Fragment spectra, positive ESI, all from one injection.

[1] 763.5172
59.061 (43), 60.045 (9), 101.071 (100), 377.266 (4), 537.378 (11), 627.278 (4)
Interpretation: By mass alone: 101.071 C4H9N2O+, 60.045 C2H6NO+, 59.061 C2H7N2+. Eluted at 14.6 min.

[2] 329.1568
80.024 (10), 95.047 (8, C4H8NaO+), 123.042 (24, C5H8NaO2+), 137.057 (26, C6H10NaO2+), 138.065 (8), 181.083 (13), 183.063 (27, C7H12NaO4+), 197.078 (17), 255.120 (46), 329.157 (100, C14H26NaO7+ precursor)
Interpretation: C14H26NaO7+; most likely C14H26O7 as [M+Na]+. No structure assigned. Eluted at 14.6 min.

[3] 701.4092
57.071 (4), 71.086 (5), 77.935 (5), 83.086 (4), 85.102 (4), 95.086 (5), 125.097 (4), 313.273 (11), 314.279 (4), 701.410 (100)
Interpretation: By mass alone: 95.086 C7H11+, 85.102 C6H13+, 83.086 C6H11+, 71.086 C5H11+, 57.071 C4H9+. Candidate ion formulas, none certain: C42H52F3N4O2+ (score 0.32, explains 90%). Eluted at 14.7 min.

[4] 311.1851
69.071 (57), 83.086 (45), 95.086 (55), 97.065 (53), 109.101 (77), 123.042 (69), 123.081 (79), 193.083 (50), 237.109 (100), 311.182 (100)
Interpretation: By mass alone: 109.101 C8H13+, 95.086 C7H11+, 83.086 C6H11+, 69.071 C5H9+. Eluted at 14.6 min.

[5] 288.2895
57.071 (6, C4H9+), 70.066 (5), 71.086 (5, C5H11+), 88.076 (12), 95.086 (3, C7H11+), 106.087 (23), 113.060 (4), 123.081 (3), 195.091 (3), 288.291 (100, C17H38NO2+ precursor)
Interpretation: The ion is C17H38NO2+. A better scan would help confirm this. Eluted at 14.6 min.

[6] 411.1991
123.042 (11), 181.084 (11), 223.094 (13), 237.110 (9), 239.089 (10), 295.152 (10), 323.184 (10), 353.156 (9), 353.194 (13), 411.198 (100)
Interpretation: Unknown. Eluted at 14.7 min.

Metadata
Listed for the study as a whole: Synechococcus, environmental samples
Mass spectrometer: Q Exactive
Method: Pos mode, MS2
Dataset: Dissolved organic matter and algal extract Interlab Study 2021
